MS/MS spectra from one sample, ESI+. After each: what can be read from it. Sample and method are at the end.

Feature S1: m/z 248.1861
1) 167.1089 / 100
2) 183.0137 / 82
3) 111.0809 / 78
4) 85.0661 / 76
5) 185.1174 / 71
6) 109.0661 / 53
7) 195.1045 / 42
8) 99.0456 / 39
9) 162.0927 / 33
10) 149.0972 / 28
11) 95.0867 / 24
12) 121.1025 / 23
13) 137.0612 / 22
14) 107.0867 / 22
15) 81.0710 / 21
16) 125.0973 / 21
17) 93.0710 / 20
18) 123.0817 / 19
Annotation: Tentative composition C12H26NO4+. A better scan would help confirm this. RT = 72 s

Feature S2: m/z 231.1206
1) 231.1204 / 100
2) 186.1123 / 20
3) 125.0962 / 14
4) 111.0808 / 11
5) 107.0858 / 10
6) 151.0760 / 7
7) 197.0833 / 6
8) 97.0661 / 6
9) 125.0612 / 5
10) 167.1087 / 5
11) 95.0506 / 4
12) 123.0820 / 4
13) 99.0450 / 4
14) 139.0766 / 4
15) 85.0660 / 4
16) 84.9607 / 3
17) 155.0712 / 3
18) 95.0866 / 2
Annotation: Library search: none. Formula: undetermined. Fragments with one fitting formula: 155.0712 C8H11O3+, 107.0858 C8H11+. RT = 73 s

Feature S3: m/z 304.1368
1) 304.1365 / 100 = C11H23NNaO7+ precursor
2) 151.0389 / 13 = C8H7O3+ (loss of C3H16NNaO4)
3) 97.0054 / 8
4) 111.0210 / 7
5) 123.0443 / 5 = C7H7O2+ (loss of C4H16NNaO5)
6) 139.0389 / 4 = C7H7O3+ (loss of C4H16NNaO4)
7) 195.0782 / 4
8) 152.0423 / 3
9) 261.1308 / 3 = C10H22NaO6+ (loss of HNCO)
10) 147.0455 / 2
11) 209.0967 / 2
12) 116.0719 / 2
13) 181.0518 / 2
14) 243.1234 / 2
15) 273.0995 / 2
16) 163.0399 / 1 = C9H7O3+ (loss of C2H16NNaO4)
17) 124.0488 / 1
18) 193.0506 / 1
Annotation: [M+Na]+ of C11H23NO7; best candidate, uncertain: NC(=O)OCCOCCOCCOCCOCCO. This ion alone may not settle the call. (p = 0.53). RT = 73 s

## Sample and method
Listed for the study as a whole: Homo sapiens, environmental samples
Instrument: Orbitrap (Q-Exactive)
Preparation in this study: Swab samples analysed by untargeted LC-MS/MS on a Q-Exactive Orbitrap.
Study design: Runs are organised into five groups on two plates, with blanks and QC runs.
Material: swab
